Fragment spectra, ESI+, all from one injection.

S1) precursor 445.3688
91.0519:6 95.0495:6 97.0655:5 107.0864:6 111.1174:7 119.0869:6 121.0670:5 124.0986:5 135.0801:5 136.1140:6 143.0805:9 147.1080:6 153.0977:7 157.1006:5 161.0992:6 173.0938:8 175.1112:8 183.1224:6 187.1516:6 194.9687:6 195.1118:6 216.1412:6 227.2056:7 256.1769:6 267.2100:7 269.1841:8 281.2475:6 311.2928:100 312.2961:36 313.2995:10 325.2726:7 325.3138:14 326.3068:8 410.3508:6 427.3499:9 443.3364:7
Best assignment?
Ion formula probably C29H49O3+. A better scan would help confirm this. Retention 7.6 min.

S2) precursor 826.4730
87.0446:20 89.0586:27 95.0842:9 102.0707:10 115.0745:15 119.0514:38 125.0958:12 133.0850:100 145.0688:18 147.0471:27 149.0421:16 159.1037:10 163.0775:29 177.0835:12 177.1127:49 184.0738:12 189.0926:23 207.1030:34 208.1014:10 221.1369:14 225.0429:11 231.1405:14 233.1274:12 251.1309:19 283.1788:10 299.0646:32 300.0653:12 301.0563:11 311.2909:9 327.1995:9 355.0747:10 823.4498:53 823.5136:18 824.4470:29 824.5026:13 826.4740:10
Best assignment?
By mass alone: 87.0446 C4H7O2+. Retention 6.9 min.

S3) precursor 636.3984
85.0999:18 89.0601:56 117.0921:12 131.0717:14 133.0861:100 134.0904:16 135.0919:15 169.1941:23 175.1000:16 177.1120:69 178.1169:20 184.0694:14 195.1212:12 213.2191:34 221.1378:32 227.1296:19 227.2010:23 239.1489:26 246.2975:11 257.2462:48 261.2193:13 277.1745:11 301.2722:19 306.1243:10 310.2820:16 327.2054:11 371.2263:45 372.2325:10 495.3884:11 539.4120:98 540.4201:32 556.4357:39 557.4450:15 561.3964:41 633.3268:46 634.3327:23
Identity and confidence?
By mass alone: 169.1941 C12H25+, 135.0919 C8H11N2+, 89.0601 C4H9O2+. Often a marker: 89.0601 (polyethylene glycol unit); isomers are possible. Retention 6.1 min.

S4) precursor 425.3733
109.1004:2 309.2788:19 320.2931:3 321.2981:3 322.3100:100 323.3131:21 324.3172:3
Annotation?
Assigned ions: 322.3100 C21H40NO+, 309.2788 C20H37O2+. Tentatively CCCCCCCCC=CCCCCCCCC(=O)NCCC[N+](C)(C)CC(=O)[O-] or a related isomer (C25H48N2O3, [M+H]+). Retention 6.3 min.
Chance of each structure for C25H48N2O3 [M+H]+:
- CCCCCCCCC=CCCCCCCCC(=O)NCCC[N+](C)(C)CC(=O)[O-] 0.68
- other 0.32

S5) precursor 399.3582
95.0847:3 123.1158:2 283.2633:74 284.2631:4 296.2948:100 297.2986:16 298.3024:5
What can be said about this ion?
Fragments: 296.2948 C19H38NO+, 283.2633 C18H35O2+. Likely pendecamaine, CCCCCCCCCCCCCCCC(=O)NCCC[N+](C)(C)CC(=O)[O-] or a close isomer (C23H46N2O3, [M+H]+). Likely class: Carboxylic acids and derivatives. Retention 6.3 min.
Chance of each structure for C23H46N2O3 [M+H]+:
- pendecamaine, CCCCCCCCCCCCCCCC(=O)NCCC[N+](C)(C)CC(=O)[O-] 0.82
- other 0.18

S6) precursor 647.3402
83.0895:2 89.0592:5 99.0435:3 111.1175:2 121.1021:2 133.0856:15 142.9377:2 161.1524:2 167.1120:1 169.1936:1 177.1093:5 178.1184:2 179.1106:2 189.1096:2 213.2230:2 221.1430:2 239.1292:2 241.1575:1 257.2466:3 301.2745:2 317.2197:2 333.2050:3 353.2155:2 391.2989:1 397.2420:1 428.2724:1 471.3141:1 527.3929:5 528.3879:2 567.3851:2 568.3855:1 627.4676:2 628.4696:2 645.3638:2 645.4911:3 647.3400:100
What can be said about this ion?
Losses from the precursor: SO3 to 567.3851. By mass alone: 121.1021 C9H13+, 111.1175 C8H15+, 89.0592 C4H9O2+. Often a marker: 89.0592 (polyethylene glycol unit); isomers are possible. Retention 6.5 min.

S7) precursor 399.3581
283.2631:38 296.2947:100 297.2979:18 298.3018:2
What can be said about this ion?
Peaks explained: 296.2947 C19H38NO+, 283.2631 C18H35O2+. Likely pendecamaine, CCCCCCCCCCCCCCCC(=O)NCCC[N+](C)(C)CC(=O)[O-] or a close isomer (C23H46N2O3, [M+H]+). Likely class: Carboxylic acids and derivatives. Retention 6.2 min.
Chance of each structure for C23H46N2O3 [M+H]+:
- pendecamaine, CCCCCCCCCCCCCCCC(=O)NCCC[N+](C)(C)CC(=O)[O-] 0.82
- other 0.18

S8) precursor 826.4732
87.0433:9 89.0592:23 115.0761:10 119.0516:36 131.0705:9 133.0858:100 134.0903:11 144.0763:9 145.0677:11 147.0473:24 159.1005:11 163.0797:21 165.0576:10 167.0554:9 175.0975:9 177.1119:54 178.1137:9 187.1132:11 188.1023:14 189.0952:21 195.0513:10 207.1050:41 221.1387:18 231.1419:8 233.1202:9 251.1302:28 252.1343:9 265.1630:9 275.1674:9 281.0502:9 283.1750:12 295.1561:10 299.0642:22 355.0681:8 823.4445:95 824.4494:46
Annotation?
By mass alone: 115.0761 C6H11O2+, 89.0592 C4H9O2+, 87.0433 C4H7O2+. Often a marker: 89.0592 (polyethylene glycol unit); isomers are possible. Retention 6.8 min.

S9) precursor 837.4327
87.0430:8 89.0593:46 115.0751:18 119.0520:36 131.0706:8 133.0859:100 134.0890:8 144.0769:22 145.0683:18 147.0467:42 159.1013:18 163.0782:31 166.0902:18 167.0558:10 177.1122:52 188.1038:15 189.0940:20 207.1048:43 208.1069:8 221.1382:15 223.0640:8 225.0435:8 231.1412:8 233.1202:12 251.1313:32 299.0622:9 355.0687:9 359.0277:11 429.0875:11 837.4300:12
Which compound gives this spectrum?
By mass alone: 131.0706 C6H11O3+, 89.0593 C4H9O2+. Often a marker: 89.0593 (polyethylene glycol unit); isomers are possible. Retention 8.0 min.

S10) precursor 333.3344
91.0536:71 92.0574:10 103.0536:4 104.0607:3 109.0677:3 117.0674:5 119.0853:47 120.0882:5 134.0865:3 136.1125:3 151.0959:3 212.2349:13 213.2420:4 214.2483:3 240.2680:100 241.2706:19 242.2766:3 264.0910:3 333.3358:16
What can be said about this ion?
Ion C23H42N+, likely [M]+ of C23H42N; structure open. The selected precursor is its M+1 isotope peak. Retention 6.3 min.

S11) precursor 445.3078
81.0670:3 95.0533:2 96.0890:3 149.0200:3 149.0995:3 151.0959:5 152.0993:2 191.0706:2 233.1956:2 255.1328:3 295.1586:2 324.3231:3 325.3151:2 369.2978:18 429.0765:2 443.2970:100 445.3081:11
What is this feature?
Ion formula probably C24H46O5P+. Much of the strong signal is not assigned to this ion. Retention 6.3 min.

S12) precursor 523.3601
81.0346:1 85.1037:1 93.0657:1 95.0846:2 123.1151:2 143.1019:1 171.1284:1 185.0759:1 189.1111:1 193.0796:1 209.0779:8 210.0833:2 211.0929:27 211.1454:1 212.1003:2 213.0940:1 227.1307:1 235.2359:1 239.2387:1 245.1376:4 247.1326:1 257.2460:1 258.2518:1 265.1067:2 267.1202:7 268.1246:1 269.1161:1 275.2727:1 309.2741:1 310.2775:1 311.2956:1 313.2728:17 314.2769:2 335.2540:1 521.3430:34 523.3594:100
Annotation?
Assigned ions: 313.2728 C19H37O3+, 267.1202 C12H20NaO5+, 211.0929 C9H16NaO4+, 209.0779 C9H14NaO4+, 95.0846 C7H11+. Ion formula C28H52NaO7+; adduct and structure open. Retention 7.7 min.

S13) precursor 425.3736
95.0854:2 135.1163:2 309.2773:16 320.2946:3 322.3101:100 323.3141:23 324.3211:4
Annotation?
Fragment formulas: 322.3101 C21H40NO+, 309.2773 C20H37O2+. Tentatively CCCCCCCCC=CCCCCCCCC(=O)NCCC[N+](C)(C)CC(=O)[O-] or a related isomer (C25H48N2O3, [M+H]+). Retention 6.3 min.
Chance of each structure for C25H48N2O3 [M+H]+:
- CCCCCCCCC=CCCCCCCCC(=O)NCCC[N+](C)(C)CC(=O)[O-] 0.68
- other 0.32

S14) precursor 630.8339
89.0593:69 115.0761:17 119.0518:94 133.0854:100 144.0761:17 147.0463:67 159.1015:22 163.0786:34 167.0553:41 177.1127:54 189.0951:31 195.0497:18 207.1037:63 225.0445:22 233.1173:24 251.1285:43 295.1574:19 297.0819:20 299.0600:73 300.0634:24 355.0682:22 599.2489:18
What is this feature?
By mass alone: 144.0761 C5H10N3O2+, 115.0761 C6H11O2+, 89.0593 C4H9O2+. Often a marker: 89.0593 (polyethylene glycol unit); isomers are possible. Retention 7.0 min.

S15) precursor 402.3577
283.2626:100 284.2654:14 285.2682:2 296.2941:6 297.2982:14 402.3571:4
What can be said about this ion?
Fragments: 296.2941 C19H38NO+, 283.2626 C18H35O2+. Tentatively 2-hexadecanoyloxyethyl-bis(2-hydroxyethyl)-methylazanium, CCCCCCCCCCCCCCCC(=O)OCC[N+](C)(CCO)CCO or a related isomer (C23H48NO4, [M]+). Retention 6.4 min.
Chance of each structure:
- 2-hexadecanoyloxyethyl-bis(2-hydroxyethyl)-methylazanium, CCCCCCCCCCCCCCCC(=O)OCC[N+](C)(CCO)CCO as [M]+ 0.70
- 2-[2-[2-(methylamino)ethoxy]ethoxy]ethyl hexadecanoate, CCCCCCCCCCCCCCCC(=O)OCCOCCOCCNC as [M+H]+ 0.03
- other 0.27

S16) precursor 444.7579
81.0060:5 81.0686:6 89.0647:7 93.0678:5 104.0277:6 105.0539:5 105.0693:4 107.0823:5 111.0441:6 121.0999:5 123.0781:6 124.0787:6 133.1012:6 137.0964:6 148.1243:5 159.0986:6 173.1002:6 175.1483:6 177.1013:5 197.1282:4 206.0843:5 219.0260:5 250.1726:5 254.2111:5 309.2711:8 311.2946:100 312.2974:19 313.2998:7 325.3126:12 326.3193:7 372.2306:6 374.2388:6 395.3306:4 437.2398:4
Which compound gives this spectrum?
By mass alone: 105.0539 C4H9O3+. Retention 7.4 min.

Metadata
Organism or sample type: Homo sapiens
MS platform: maXis
Study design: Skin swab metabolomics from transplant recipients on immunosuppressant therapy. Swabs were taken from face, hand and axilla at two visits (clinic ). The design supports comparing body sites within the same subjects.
Clinical group: transplant recipients, chronic illness
Time: clinic visit
Side: Left
Method: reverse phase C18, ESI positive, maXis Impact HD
Material: hand skin swab
Extract: methanol 100%
Treatment: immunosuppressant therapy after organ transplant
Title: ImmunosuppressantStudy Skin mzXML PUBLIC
